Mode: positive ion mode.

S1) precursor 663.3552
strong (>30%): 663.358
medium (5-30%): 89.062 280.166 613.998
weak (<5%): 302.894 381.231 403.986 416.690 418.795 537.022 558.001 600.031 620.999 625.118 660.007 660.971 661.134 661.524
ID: The ion is C30H56NaO14+. Another ion of the same compound would help confirm this. It comes off at 328 s.

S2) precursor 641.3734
strong (>30%): 299.255 [C18H35O3+] 317.266 [C18H37O4+]
medium (5-30%): 78.880 97.104 225.220 [C15H29O+] 233.073 243.202 310.879 318.286 319.273 329.065 336.972 400.997 492.921 501.806 575.039 605.144 606.405 634.001
ID: Best ion formula, uncertain: C30H57O14+. It comes off at 328 s.

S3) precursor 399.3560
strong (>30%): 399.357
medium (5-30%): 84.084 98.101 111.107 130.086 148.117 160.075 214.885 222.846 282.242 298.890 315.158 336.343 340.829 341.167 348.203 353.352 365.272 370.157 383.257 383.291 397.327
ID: Best ion formula, uncertain: C23H47N2O3+. This scan alone may not settle the call. It comes off at 356 s.

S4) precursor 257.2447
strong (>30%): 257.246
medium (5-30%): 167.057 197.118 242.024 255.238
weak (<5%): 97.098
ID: Best ion formula, uncertain: C16H33O2+. This scan alone may not settle the call. It comes off at 351 s.

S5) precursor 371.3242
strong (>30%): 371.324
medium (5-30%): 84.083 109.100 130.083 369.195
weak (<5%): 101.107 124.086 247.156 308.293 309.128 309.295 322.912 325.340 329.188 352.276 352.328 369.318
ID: Best ion formula, uncertain: C21H43N2O3+. This scan alone may not settle the call. It comes off at 323 s.

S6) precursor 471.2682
strong (>30%): 299.256 [C18H35O3+] 300.258
medium (5-30%): 173.027 207.213 296.773 364.788 410.996 429.133 429.395 429.695 432.177 435.252 [C21H40O7P+] 453.264 [C21H42O8P+]
weak (<5%): 454.234
ID: Likely the lipid LPG 15:0 (C21H43O9P, [M+H]+). Estimated probability 0.85. It comes off at 336 s.

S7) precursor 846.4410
strong (>30%): 415.215 [C17H35O11+] 437.192
medium (5-30%): 119.080 120.085 135.079 [C9H11O+] 199.094 [C10H15O4+] 261.095 [C11H17O7+] 412.861 416.213 [C16H34NO11+] 418.223 432.240 439.191 454.177 [C32H24NO2+] 459.172 [C35H23O+] 526.973 635.271 702.609 720.745 808.009 812.345
weak (<5%): 282.129 656.730
ID: Best ion formula, uncertain: C48H64NO12+. Another ion of the same compound would help confirm this. Estimated probability 0.74. It comes off at 315 s.

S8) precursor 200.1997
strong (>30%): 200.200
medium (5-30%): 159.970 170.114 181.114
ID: Best ion formula, uncertain: C12H26NO+. It comes off at 336 s.

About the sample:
Organism: Staphylococcus aureus
Mass spectrometer: maXis
Clinical group: atopic dermatitis
Extract: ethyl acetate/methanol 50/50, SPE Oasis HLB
Material: bacterial isolate extract
Data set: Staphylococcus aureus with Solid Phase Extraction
Tags: metabolomics, LC-MS
Accession: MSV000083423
